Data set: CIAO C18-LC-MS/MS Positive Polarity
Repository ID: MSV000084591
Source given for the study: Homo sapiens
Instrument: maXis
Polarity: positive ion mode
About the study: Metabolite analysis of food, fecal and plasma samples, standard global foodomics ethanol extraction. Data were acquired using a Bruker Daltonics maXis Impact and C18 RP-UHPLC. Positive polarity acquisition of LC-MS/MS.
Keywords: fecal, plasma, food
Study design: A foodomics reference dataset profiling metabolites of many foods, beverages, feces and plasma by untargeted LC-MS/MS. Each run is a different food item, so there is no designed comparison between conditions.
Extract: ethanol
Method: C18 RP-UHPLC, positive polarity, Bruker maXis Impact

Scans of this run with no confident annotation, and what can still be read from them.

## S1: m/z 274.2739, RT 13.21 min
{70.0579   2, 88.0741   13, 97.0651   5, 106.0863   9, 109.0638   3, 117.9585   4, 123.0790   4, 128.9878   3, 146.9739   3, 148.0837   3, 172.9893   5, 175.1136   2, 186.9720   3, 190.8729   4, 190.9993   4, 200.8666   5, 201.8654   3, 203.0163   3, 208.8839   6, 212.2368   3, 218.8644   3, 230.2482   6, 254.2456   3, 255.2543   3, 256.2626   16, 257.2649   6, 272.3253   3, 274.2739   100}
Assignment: Assigned ions: 256.2626 C16H34NO+, 212.2368 C14H30N+, 106.0863 C4H12NO2+, 97.0651 C6H9O+. Ion formula C16H36NO2+; adduct and structure open.

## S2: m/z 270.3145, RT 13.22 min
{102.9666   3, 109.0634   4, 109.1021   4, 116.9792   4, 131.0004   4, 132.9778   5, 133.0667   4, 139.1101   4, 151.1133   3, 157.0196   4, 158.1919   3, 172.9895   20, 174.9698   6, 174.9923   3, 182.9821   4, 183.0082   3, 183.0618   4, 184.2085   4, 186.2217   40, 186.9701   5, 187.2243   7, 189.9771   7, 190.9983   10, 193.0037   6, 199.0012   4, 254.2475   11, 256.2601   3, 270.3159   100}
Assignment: Ion formula C18H40N+; adduct and structure open. This scan alone may not settle the call.

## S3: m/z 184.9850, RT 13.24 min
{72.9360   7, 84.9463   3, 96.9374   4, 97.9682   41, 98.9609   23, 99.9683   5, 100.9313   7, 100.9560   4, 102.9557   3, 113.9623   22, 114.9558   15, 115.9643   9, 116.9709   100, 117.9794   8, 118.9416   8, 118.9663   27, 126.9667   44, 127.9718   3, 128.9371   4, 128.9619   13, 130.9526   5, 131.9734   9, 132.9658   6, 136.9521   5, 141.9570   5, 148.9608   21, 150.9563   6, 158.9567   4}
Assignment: Reads as inorganic or metal-containing ion.

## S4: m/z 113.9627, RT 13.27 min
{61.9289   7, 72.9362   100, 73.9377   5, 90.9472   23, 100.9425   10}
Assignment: Reads as inorganic or metal-containing ion.

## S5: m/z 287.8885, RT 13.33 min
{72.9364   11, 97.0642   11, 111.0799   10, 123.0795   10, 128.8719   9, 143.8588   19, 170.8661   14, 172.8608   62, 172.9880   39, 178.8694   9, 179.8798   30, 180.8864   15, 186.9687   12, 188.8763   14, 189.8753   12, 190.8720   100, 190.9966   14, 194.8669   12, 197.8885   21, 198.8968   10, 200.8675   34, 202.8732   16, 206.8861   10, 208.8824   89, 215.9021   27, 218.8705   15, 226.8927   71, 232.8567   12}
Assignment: Reads as inorganic or metal-containing ion.

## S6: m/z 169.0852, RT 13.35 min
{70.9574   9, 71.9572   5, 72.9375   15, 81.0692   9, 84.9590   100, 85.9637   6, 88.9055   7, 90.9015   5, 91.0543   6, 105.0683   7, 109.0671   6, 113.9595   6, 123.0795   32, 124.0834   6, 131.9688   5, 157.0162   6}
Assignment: Tentative composition C9H13O3+. This scan alone may not settle the call. Some main peaks are unassigned, so the spectrum may be mixed.

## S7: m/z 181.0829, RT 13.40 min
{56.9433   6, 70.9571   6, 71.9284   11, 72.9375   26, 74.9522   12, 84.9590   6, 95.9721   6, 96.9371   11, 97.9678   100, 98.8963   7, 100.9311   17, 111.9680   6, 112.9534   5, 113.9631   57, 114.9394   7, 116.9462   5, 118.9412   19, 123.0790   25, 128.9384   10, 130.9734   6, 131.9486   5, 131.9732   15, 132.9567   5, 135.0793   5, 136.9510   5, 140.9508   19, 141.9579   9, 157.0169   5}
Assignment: Reads as inorganic or metal-containing ion.
